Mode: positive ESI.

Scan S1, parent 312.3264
83.085 5 C6H11+
88.076 16 C4H10NO+
102.091 12 C5H12NO+
256.264 57 C16H34NO+ (loss of C4H8)
257.267 9
310.313 6
312.327 100 C20H42NO+ precursor
Interpretation: Ion C20H42NO+, likely [M+H]+ of C20H41NO; structure open. Estimated probability 0.99. Observed at 1066 s.
Possible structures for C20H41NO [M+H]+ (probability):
- Palmitamide, N-isobutyl-, CCCCCCCCCCCCCCCC(=O)NCC(C)C, p=0.09
- N-butylhexadecanamide, CCCCCCCCCCCCCCCC(=O)NCCCC, p=0.08
- not listed, p=0.83

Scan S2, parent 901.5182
98.983 6 H4O4P+
135.118 5
155.010 37 C3H8O5P+
237.221 7 C16H29O+
311.259 100 C19H35O3+
312.262 21
325.273 20 C20H37O3+
339.290 91 C21H39O3+
340.293 21
447.250 11
465.260 19
466.265 5
711.494 17 C40H72O8P+ (loss of C3H11O7P)
712.499 9
Interpretation: Ion C43H83O15P2+, likely [M+H]+ of C43H82O15P2; structure open. Class: Glycerophospholipids. Estimated probability 0.86. Observed at 1067 s.
Possible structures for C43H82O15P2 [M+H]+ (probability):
- CCCCCCC=CCCCCCCCC(=O)OCC(O)COP(=O)(O)OCC(O)COP(=O)(O)OCC(O)COC(=O)CCCCCCCC=CCCCCCCCC, p=0.27
- not listed, p=0.73

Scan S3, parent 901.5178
135.117 6 C10H15+
155.011 43 C3H8O5P+
229.048 6 C6H14O7P+
237.222 10 C16H29O+
311.258 99 C19H35O3+
312.262 20
325.274 26 C20H37O3+
339.290 100 C21H39O3+
340.293 23
447.251 13
465.261 23
466.265 7
711.494 20 C40H72O8P+ (loss of C3H11O7P)
712.500 7
Interpretation: Ion C43H83O15P2+, likely [M+H]+ of C43H82O15P2; structure open. Class: Glycerophospholipids. Estimated probability 0.87. Observed at 1068 s.
Possible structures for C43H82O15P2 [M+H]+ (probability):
- CCCCCCC=CCCCCCCCC(=O)OCC(O)COP(=O)(O)OCC(O)COP(=O)(O)OCC(O)COC(=O)CCCCCCCC=CCCCCCCCC, p=0.27
- not listed, p=0.73

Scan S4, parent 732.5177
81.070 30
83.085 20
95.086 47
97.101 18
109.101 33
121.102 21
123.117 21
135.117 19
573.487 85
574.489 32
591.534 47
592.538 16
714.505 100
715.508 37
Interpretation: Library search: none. Formula candidates: C41H70N3O8+ (score 0.11, explains 100%). Losses from the precursor: H2O to 714.505. By mass alone: 135.117 C10H15+, 123.117 C9H15+, 121.102 C9H13+, 109.101 C8H13+, 97.101 C7H13+, 95.086 C7H11+, 83.085 C6H11+, 81.070 C6H9+. Observed at 1070 s.

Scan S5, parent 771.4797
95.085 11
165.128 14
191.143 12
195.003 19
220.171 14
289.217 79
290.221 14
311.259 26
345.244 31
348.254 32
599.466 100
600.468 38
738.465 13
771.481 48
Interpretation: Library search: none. Formula: undetermined. By mass alone: 165.128 C11H17O+, 95.085 C7H11+. Observed at 1072 s.

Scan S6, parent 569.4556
81.070 12 C6H9+
83.085 9 C6H11+
91.054 60 C7H7+
95.086 16 C7H11+
105.070 9 C8H9+
107.085 5 C8H11+
117.070 10 C9H9+
121.101 7 C9H13+
131.085 18 C10H11+
135.117 7 C10H15+
569.456 100 C35H62NaO4+ precursor
Interpretation: Best ion formula, uncertain: C35H62NaO4+. This ion alone may not settle the call. Estimated probability 0.84. Observed at 1079 s.

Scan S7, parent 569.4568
69.070 6 C5H9+
81.070 11 C6H9+
83.086 6 C6H11+
91.054 65 C7H7+
93.070 7 C7H9+
95.086 18 C7H11+
97.102 5 C7H13+
105.070 11 C8H9+
117.070 12 C9H9+
119.086 5 C9H11+
121.101 6 C9H13+
131.086 14 C10H11+
135.117 6 C10H15+
569.455 100 C35H62NaO4+ precursor
Interpretation: Best ion formula, uncertain: C35H62NaO4+. This ion alone may not settle the call. Estimated probability 0.84. Observed at 1080 s.

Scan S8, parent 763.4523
95.086 5 C7H11+
115.087 6
195.003 100 C3H9NaO6P+
763.451 52 C40H69NaO10P+ precursor
Interpretation: Ion C40H69NaO10P+, likely [M+Na]+ of C40H69O10P; structure open. Class: Glycerophospholipids. Estimated probability 0.82. Observed at 1085 s.

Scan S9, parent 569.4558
79.053 4 C6H7+
81.070 11 C6H9+
83.086 5 C6H11+
91.054 66 C7H7+
93.069 6 C7H9+
95.086 15 C7H11+
97.101 6 C7H13+
105.070 14 C8H9+
109.101 6 C8H13+
117.070 10 C9H9+
121.102 7 C9H13+
131.086 14 C10H11+
135.118 5 C10H15+
569.456 100 C35H62NaO4+ precursor
Interpretation: Best ion formula, uncertain: C35H62NaO4+. This ion alone may not settle the call. Estimated probability 0.83. Observed at 1093 s.

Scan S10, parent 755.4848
81.070 15 C6H9+
83.085 10 C6H11+
91.055 32 C7H7+
95.086 18 C7H11+
97.102 8 C7H13+
105.069 10 C8H9+
115.087 9
117.070 13 C9H9+
121.102 9 C9H13+
131.085 21 C10H11+
135.118 11 C10H15+
325.275 11 C20H37O3+
583.471 100
584.477 32
Interpretation: Ion C41H72O10P+, likely [M+H]+ of C41H71O10P; structure open. Class: Glycerophospholipids. Estimated probability 0.97. Observed at 1103 s.

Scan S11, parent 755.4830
81.070 9 C6H9+
83.085 11 C6H11+
91.054 40 C7H7+
95.086 17 C7H11+
105.070 12 C8H9+
109.101 10 C8H13+
117.070 10 C9H9+
121.102 14 C9H13+
131.086 15 C10H11+
135.116 8 C10H15+
251.237 10 C17H31O+
325.274 10 C20H37O3+
583.471 100
584.475 36
Interpretation: Ion C41H72O10P+, likely [M+H]+ of C41H71O10P; structure open. Class: Glycerophospholipids. Estimated probability 0.98. Observed at 1104 s.

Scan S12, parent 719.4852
81.070 16 C6H9+
83.085 16 C6H11+
95.086 26 C7H11+
97.102 17 C7H13+
109.101 18 C8H13+
115.087 39
121.102 16 C9H13+
135.118 14 C10H15+
311.259 100 C19H35O3+
312.263 16
547.472 71 C35H63O4+ (loss of C3H9O6P)
548.478 19
577.518 23 C37H69O4+ (loss of CH3O6P)
717.527 18
Interpretation: Best ion formula, uncertain: C38H72O10P+. Observed at 1105 s.

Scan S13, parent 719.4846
81.070 19 C6H9+
83.085 20 C6H11+
95.086 26 C7H11+
97.101 20 C7H13+
109.102 18 C8H13+
115.087 36
121.102 21 C9H13+
135.117 24 C10H15+
237.222 14 C16H29O+
311.259 82 C19H35O3+
547.472 100 C35H63O4+ (loss of C3H9O6P)
548.474 35
577.518 24 C37H69O4+ (loss of CH3O6P)
717.527 15
Interpretation: Best ion formula, uncertain: C38H72O10P+. Observed at 1107 s.

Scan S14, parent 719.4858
81.070 15 C6H9+
83.086 14 C6H11+
95.086 25 C7H11+
97.101 18 C7H13+
109.102 15 C8H13+
115.087 21
121.101 20 C9H13+
123.117 14 C9H15+
135.117 18 C10H15+
237.222 16 C16H29O+
311.258 55 C19H35O3+
547.472 100 C35H63O4+ (loss of C3H9O6P)
548.475 39
577.518 13 C37H69O4+ (loss of CH3O6P)
Interpretation: Best ion formula, uncertain: C38H72O10P+. Observed at 1108 s.

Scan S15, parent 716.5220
81.070 17 C6H9+
83.086 17 C6H11+
95.086 29 C7H11+
97.101 18 C7H13+
109.102 19 C8H13+
115.087 100
121.101 15 C9H13+
135.117 18 C10H15+
195.004 43
311.260 32 C19H35O3+
547.472 88 C35H63O4+ (loss of C4H12NO4P)
548.476 21
577.518 24 C37H69O4+ (loss of C2H6NO4P)
716.523 64 C39H75NO8P+ precursor
Interpretation: The ion is C39H75NO8P+. Class: Glycerophospholipids. Estimated probability 0.99. Observed at 1109 s.

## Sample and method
Source: Vibrio coralliilyticus
MS platform: impact II
Material: bacterial culture from coral isolate
Extract: dried (lyophilized) material
Tags: microbeMAAST, Burkholderia, Virbrio
MassIVE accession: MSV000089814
